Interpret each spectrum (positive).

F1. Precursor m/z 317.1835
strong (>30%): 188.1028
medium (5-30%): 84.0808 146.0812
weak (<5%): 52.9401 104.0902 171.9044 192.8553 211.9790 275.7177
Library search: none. Formula: undetermined. Fragments with one fitting formula: 146.0812 C6H12NO3+, 84.0808 C5H10N+. Often a marker: 84.0808 (lysine or pipecolate immonium); isomers are possible. It comes off at 32 s.

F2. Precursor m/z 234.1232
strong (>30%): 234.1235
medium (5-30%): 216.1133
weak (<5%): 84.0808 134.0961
Likely formula C12H15N3O2 ([M+H]+, ion C12H16N3O2+). It comes off at 135 s.
Peak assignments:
- 234.1235 = C12H16N3O2+ (precursor)
- 216.1133 = C12H14N3O+ (H2O lost)
- 134.0961 = C9H12N+
- 84.0808 = C5H10N+

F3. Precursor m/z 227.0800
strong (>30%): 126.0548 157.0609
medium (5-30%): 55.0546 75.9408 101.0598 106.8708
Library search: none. Formula: undetermined. Fragments with one fitting formula: 126.0548 C6H8NO2+, 101.0598 C5H9O2+, 55.0546 C4H7+. It comes off at 140 s.

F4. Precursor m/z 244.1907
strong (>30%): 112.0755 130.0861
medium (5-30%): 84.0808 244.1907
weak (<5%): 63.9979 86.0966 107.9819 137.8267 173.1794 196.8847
Likely formula C13H25NO3 ([M+H]+, ion C13H26NO3+). It comes off at 174 s.
Peak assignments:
- 244.1907 = C13H26NO3+ (precursor)
- 130.0861 = C6H12NO2+
- 112.0755 = C6H10NO+
- 86.0966 = C5H12N+
- 84.0808 = C5H10N+

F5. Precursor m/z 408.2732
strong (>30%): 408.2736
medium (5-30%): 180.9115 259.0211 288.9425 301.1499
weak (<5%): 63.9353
Ion formula probably C23H38NO5+. It comes off at 223 s.

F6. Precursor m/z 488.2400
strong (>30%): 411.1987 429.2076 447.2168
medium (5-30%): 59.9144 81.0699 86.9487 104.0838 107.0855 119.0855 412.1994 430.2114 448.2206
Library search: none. Formula: undetermined. Fragments with one fitting formula: 119.0855 C9H11+, 107.0855 C8H11+, 81.0699 C6H9+. It comes off at 309 s.

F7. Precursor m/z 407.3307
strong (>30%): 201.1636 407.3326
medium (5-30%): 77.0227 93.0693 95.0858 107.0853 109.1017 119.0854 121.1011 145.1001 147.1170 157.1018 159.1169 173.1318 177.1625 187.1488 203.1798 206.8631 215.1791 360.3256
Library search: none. Formula: undetermined. Fragments with one fitting formula: 173.1318 C13H17+, 159.1169 C12H15+, 147.1170 C11H15+, 121.1011 C9H13+, 119.0854 C9H11+, 109.1017 C8H13+, 107.0853 C8H11+, 95.0858 C7H11+, 93.0693 C7H9+, 77.0227 C2H5O3+. It comes off at 498 s.

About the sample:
Source: Rattus
Acquired on: Q Exactive
Preparation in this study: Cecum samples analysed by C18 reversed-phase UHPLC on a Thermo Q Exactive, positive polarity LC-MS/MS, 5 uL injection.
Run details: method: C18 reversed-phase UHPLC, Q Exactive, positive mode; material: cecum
Project: SEED - Rat Cecum
Keywords: SEED, CMI, rat, cecum
Repository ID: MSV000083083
